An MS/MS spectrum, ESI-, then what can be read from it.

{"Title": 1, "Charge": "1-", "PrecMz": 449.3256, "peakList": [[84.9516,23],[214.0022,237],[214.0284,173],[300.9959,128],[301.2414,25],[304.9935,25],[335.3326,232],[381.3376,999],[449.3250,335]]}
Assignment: Ion formula probably C25H46NaO5-. This ion alone may not settle the call. RT 9.6 min. CE 40.

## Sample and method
Organism: Triticum aestivum
Acquired on: Thermo Q Exactive HF-X Orbitrap
Material: grain
Method: negative polarity, C18
Extract: 80% methanol
Strain: Zhengmai 7698
Run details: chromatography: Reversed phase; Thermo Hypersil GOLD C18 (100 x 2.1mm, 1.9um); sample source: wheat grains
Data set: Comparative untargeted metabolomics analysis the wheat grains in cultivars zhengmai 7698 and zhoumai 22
